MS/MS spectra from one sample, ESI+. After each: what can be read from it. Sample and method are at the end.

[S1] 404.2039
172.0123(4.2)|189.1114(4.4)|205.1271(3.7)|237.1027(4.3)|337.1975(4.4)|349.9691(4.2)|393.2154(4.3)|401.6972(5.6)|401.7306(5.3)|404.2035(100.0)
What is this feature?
Best ion formula, uncertain: C20H31NNaO6+. This ion alone may not settle the call. It comes off at 180 s.

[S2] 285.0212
92.0477(14.2)|108.0442(13.3) "C6H6NO+"|130.0130(6.1)|156.0111(100.0) "C6H6NO2S+ from *S(=O)(=O)c1ccc(N)cc1"|157.0130(7.9)|158.0103(7.5)|285.0209(44.1) "C10H10ClN4O2S+ precursor"
Identity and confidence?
Likely Sulfachloropyridazine, Nc1ccc(S(=O)(=O)Nc2ccc(Cl)nn2)cc1 (C10H9ClN4O2S, [M+H]+). Estimated probability 0.86. It comes off at 151 s.
Chance of each structure for C10H9ClN4O2S [M+H]+: 0.86 Sulfachloropyridazine, Nc1ccc(S(=O)(=O)Nc2ccc(Cl)nn2)cc1; 0.04 Sulfaclozine, Nc1ccc(S(=O)(=O)Nc2cncc(Cl)n2)cc1; 0.10 other

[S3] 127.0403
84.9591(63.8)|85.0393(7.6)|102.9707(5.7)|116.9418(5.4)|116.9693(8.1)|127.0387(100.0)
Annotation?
Reads as inorganic or metal-containing ion. This scan alone may not settle the call. Estimated probability 0.68. It comes off at 42 s.

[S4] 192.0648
128.0501(8.8) "C9H6N+ loss of CH2O2 + H2O"|135.0418(5.9)|146.0597(100.0) "C9H8NO+ loss of CH2O2"|147.0615(6.4)|174.0546(29.7) "C10H8NO2+ loss of H2O"|192.0657(14.4) "C10H10NO3+ precursor"
Annotation?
Tentatively (2-oxo-2,3-dihydro-1H-indol-3-yl)acetic acid, O=C(O)CC1C(O)=Nc2ccccc21 (C10H9NO3, [M+H]+). This scan alone may not settle the call. Estimated probability 0.56. It comes off at 128 s.
Chance of each structure for C10H9NO3 [M+H]+: 0.56 (2-oxo-2,3-dihydro-1H-indol-3-yl)acetic acid, O=C(O)CC1C(O)=Nc2ccccc21; 0.04 5-hydroxyindole-3-acetic acid, O=C(O)Cc1c[nH]c2ccc(O)cc12; 0.40 other

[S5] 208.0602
134.0601(8.8) "C8H8NO+ loss of C2H2O3"|136.0264(5.5)|162.0135(11.7)|162.0547(100.0) "C9H8NO2+ loss of CH2O2"|163.0615(10.7)|165.1129(6.9)|184.1236(7.5)|184.9707(6.1)|190.0531(20.1)|208.0614(24.1) "C10H10NO4+ precursor"
Annotation?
Likely formula C10H9NO4 ([M+H]+, ion C10H10NO4+). This scan alone may not settle the call. Estimated probability 0.88. It comes off at 89 s.

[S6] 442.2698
205.1333(5.1) "C12H17N2O+"|206.1176(26.2) "C12H16NO2+"|207.1205(3.4)|223.1453(1.7) "C12H19N2O2+"|276.2076(9.2) "C16H26N3O+"|277.1919(4.0) "C16H25N2O2+"|294.2168(1.8) "C16H28N3O2+"|425.2411(4.7) "C25H33N2O4+ loss of NH3"|426.2471(1.7)|442.2702(100.0) "C25H36N3O4+ precursor"
Which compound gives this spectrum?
Likely formula C25H35N3O4 ([M+H]+, ion C25H36N3O4+). Estimated probability 0.86. It comes off at 155 s.
Chance of each structure for C25H35N3O4 [M+H]+: 0.11 NCCCCN(CCCNC(=O)CCc1ccc(O)cc1)C(=O)CCc1ccc(O)cc1 (in silico); 0.05 O=C(CCc1ccc(O)cc1)NCCCCNCCCNC(=O)CCc1ccc(O)cc1 (in silico); 0.84 other

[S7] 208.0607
162.0561(100.0) "C9H8NO2+ loss of CH2O2"|163.0576(9.6)|177.0207(4.4)|190.0509(31.4) "C10H8NO3+ loss of H2O"|208.0574(20.0)
What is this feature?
Likely formula C10H9NO4 ([M+H]+, ion C10H10NO4+). This scan alone may not settle the call. Estimated probability 0.88. It comes off at 90 s.

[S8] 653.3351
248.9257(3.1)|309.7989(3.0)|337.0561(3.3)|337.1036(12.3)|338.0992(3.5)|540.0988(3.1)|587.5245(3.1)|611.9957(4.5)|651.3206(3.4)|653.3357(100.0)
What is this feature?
Best ion formula, uncertain: C28H54NaO15+. This ion alone may not settle the call. It comes off at 167 s.

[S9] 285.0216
86.0944(10.7)|92.0470(20.0)|108.0446(12.7) "C6H6NO+"|110.0605(8.5) "C6H8NO+"|147.1199(8.5)|156.0101(100.0)|156.1268(7.6)|157.0141(9.3)|269.1926(11.2)|285.0186(36.4) "C10H10ClN4O2S+ precursor"
What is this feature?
Tentatively Sulfaclozine, Nc1ccc(S(=O)(=O)Nc2cncc(Cl)n2)cc1 (C10H9ClN4O2S, [M+H]+). Likely class: Benzene and substituted derivatives. Estimated probability 0.58. It comes off at 151 s.
Chance of each structure for C10H9ClN4O2S [M+H]+: 0.58 Sulfaclozine, Nc1ccc(S(=O)(=O)Nc2cncc(Cl)n2)cc1; 0.36 Sulfachloropyridazine, Nc1ccc(S(=O)(=O)Nc2ccc(Cl)nn2)cc1; 0.06 other

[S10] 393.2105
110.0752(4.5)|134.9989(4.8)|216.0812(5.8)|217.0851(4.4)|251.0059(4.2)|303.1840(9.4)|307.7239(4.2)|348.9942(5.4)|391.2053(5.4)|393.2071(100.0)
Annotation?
The ion is C16H34NaO9+. This ion alone may not settle the call. It comes off at 138 s.

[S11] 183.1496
84.9573(8.4)|85.0633(8.1)|97.9695(10.1)|135.9592(6.2)|141.9597(5.9)|148.9761(6.4)|156.1019(6.8)|156.1383(100.0) "C9H18NO+ loss of HCN"|159.9650(11.2)|183.1505(49.4) "C10H19N2O+ precursor"
What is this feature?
Likely formula C10H18N2O ([M+H]+, ion C10H19N2O+). Estimated probability 0.70. It comes off at 181 s.

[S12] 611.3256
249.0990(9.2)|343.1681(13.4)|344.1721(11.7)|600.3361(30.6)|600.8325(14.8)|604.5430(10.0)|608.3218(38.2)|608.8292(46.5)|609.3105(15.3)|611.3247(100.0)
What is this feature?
No confident formula. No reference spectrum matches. It comes off at 193 s.

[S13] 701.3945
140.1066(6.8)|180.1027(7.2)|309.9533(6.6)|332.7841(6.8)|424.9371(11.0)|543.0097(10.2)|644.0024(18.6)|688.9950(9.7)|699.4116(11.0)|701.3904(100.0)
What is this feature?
Best ion formula, uncertain: C30H62NaO16+. This ion alone may not settle the call. It comes off at 177 s.

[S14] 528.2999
161.1323(13.7) "C12H17+"|255.2080(6.8)|353.1831(11.1)|412.3217(17.1) "C24H46NO2S+"|413.3152(6.4)|431.3338(9.8)|510.2902(30.0) "C27H44NO6S+ loss of H2O"|511.2932(10.5)|512.2889(6.2)|528.2982(100.0) "C27H46NO7S+ precursor"
What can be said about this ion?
Best ion formula, uncertain: C27H46NO7S+. Estimated probability 0.83. It comes off at 194 s.

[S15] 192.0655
128.0490(5.6) "C9H6N+ loss of CH2O2 + H2O"|132.0436(4.2) "C8H6NO+ from *C1C(O)=Nc2ccccc21"|146.0599(100.0) "C9H8NO+ loss of CH2O2"|147.0651(9.1)|174.0539(27.6) "C10H8NO2+ loss of H2O"|192.0668(27.4) "C10H10NO3+ precursor"
What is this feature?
Likely (2-oxo-2,3-dihydro-1H-indol-3-yl)acetic acid, O=C(O)CC1C(O)=Nc2ccccc21 (C10H9NO3, [M+H]+). Likely class: Indoles and derivatives. Estimated probability 0.78. It comes off at 130 s.
Chance of each structure for C10H9NO3 [M+H]+: 0.78 (2-oxo-2,3-dihydro-1H-indol-3-yl)acetic acid, O=C(O)CC1C(O)=Nc2ccccc21; 0.03 4-hydroxy-1,2-dihydroquinoline-2-carboxylic acid, O=C(O)C1C=C(O)c2ccccc2N1; 0.19 other

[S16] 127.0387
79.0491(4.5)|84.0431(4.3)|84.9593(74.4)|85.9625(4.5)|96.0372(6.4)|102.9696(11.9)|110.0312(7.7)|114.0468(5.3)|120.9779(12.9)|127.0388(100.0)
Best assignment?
Best ion formula, uncertain: C6H7O3+. This scan alone may not settle the call. It comes off at 41 s.

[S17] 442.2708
205.1339(7.1) "C12H17N2O+"|206.1185(28.8) "C12H16NO2+"|207.1207(5.8)|220.1334(3.2) "C13H18NO2+"|223.1414(3.4)|276.2080(5.2) "C16H26N3O+"|277.1934(5.1)|294.2197(5.2)|425.2409(2.9) "C25H33N2O4+ loss of NH3"|442.2709(100.0) "C25H36N3O4+ precursor"
What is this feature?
Likely formula C25H35N3O4 ([M+H]+, ion C25H36N3O4+). Estimated probability 0.84. It comes off at 154 s.
Chance of each structure for C25H35N3O4 [M+H]+: 0.11 NCCCCN(CCCNC(=O)CCc1ccc(O)cc1)C(=O)CCc1ccc(O)cc1 (in silico); 0.05 O=C(CCc1ccc(O)cc1)NCCCCNCCCNC(=O)CCc1ccc(O)cc1 (in silico); 0.84 other

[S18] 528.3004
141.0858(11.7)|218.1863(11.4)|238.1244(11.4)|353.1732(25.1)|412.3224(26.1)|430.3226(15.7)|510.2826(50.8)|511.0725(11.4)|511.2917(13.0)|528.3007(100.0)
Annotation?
Best ion formula, uncertain: C27H46NO7S+. This scan alone may not settle the call. It comes off at 186 s.

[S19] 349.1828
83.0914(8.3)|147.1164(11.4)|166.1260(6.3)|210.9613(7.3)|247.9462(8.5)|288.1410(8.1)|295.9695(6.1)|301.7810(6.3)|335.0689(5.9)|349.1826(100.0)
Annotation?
The ion is C14H30NaO8+. This ion alone may not settle the call. It comes off at 125 s.

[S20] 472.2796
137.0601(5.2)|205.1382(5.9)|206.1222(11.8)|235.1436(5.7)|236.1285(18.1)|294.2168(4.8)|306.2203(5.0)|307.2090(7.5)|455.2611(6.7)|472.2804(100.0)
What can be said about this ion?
The ion is C26H38N3O5+. This scan alone may not settle the call. It comes off at 159 s.

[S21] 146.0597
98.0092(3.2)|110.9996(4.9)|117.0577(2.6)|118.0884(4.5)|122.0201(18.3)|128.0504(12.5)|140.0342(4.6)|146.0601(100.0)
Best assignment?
Best ion formula, uncertain: C9H8NO+. May be an in-source fragment. It comes off at 129 s.

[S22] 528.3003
161.1351(5.5) "C9H21S+"|255.2086(7.7)|273.2236(6.5)|353.1819(12.2)|412.3264(31.5) "C24H46NO2S+"|414.3275(4.9)|430.3355(14.4)|510.2928(28.8) "C27H44NO6S+ loss of H2O"|511.2912(14.6)|528.2984(100.0) "C27H46NO7S+ precursor"
Best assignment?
Best ion formula, uncertain: C27H46NO7S+. Estimated probability 0.63. It comes off at 195 s.

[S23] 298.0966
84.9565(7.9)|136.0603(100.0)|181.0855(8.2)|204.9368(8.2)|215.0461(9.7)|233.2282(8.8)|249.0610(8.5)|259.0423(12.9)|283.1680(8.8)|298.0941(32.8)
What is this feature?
Tentatively 5'-methylthioadenosine, CSCC1OC(n2cnc3c(N)ncnc32)C(O)C1O (C11H15N5O3S, [M+H]+). This scan alone may not settle the call. Estimated probability 0.52. It comes off at 63 s.
Chance of each structure for C11H15N5O3S [M+H]+: 0.52 5'-methylthioadenosine, CSCC1OC(n2cnc3c(N)ncnc32)C(O)C1O; 0.09 CSC1C(O)C(CO)OC1n1cnc2c(N)ncnc21; 0.05 CC1(n2cnc3c(N)ncnc32)OC(CO)C(O)C1S; 0.34 other

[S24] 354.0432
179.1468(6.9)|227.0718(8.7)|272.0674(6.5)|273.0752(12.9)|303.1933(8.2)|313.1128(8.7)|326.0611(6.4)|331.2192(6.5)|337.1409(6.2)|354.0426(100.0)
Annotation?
Best ion formula, uncertain: C18H12NO5S+. It comes off at 195 s.

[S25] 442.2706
117.9965(1.6)|205.1320(4.2) "C12H17N2O+"|206.1177(26.8) "C12H16NO2+"|207.1225(2.8)|220.1322(4.4) "C13H18NO2+"|276.2041(3.8)|277.1907(3.9) "C16H25N2O2+"|294.2144(3.9)|425.2395(2.6)|442.2708(100.0) "C25H36N3O4+ precursor"
Annotation?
Likely formula C25H35N3O4 ([M+H]+, ion C25H36N3O4+). Likely class: Phenols. Estimated probability 0.83. It comes off at 156 s.
Chance of each structure for C25H35N3O4 [M+H]+: 0.11 NCCCCN(CCCNC(=O)CCc1ccc(O)cc1)C(=O)CCc1ccc(O)cc1 (in silico); 0.05 O=C(CCc1ccc(O)cc1)NCCCCNCCCNC(=O)CCc1ccc(O)cc1 (in silico); 0.84 other

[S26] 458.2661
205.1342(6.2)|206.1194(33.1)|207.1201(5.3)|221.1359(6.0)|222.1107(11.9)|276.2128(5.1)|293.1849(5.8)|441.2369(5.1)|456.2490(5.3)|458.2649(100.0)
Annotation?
The ion is C25H36N3O5+. This scan alone may not settle the call. It comes off at 145 s.

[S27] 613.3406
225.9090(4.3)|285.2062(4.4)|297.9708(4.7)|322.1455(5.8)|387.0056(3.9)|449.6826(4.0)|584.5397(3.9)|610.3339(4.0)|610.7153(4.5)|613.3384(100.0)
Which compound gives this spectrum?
Best ion formula, uncertain: C26H54NaO14+. This ion alone may not settle the call. It comes off at 169 s.

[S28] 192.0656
128.0508(14.0) "C9H6N+ loss of CH2O2 + H2O"|132.0435(4.2) "C8H6NO+ from *C1C(O)=Nc2ccccc21"|146.0604(100.0) "C9H8NO+ loss of CH2O2"|147.0606(8.2)|174.0543(34.7) "C10H8NO2+ loss of H2O"|192.0644(27.9) "C10H10NO3+ precursor"
What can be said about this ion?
Likely (2-oxo-2,3-dihydro-1H-indol-3-yl)acetic acid, O=C(O)CC1C(O)=Nc2ccccc21 (C10H9NO3, [M+H]+). Estimated probability 0.78. It comes off at 131 s.
Chance of each structure for C10H9NO3 [M+H]+: 0.78 (2-oxo-2,3-dihydro-1H-indol-3-yl)acetic acid, O=C(O)CC1C(O)=Nc2ccccc21; 0.03 4-hydroxy-1,2-dihydroquinoline-2-carboxylic acid, O=C(O)C1C=C(O)c2ccccc2N1; 0.19 other

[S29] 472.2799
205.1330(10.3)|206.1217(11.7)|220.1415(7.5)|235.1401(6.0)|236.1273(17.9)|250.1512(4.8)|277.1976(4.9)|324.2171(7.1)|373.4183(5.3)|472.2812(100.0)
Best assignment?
Best ion formula, uncertain: C26H38N3O5+. This scan alone may not settle the call. It comes off at 160 s.

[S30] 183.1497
97.1019(5.0) "C7H13+ loss of C3H6N2O"|97.9675(6.7)|125.9653(9.2)|131.9693(4.8)|136.9128(5.1)|141.9571(6.3)|156.1383(100.0) "C9H18NO+ loss of HCN"|157.1470(8.7)|159.9713(11.3)|183.1494(50.2) "C10H19N2O+ precursor"
Identity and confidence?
Likely formula C10H18N2O ([M+H]+, ion C10H19N2O+). Estimated probability 0.89. It comes off at 183 s.

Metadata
Sample origin: Homo sapiens
Mass spectrometer: impact
Study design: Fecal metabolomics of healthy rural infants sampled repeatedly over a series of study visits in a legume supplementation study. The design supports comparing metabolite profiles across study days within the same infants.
Sample: material: feces; time: day 24; clinical group: healthy; extract: ethanol-water (9:1); method: C18 reverse phase, ESI positive, Maxis Impact HD
Dataset: Malawi Legume Study
Keywords: Stool, metabolomics
Repository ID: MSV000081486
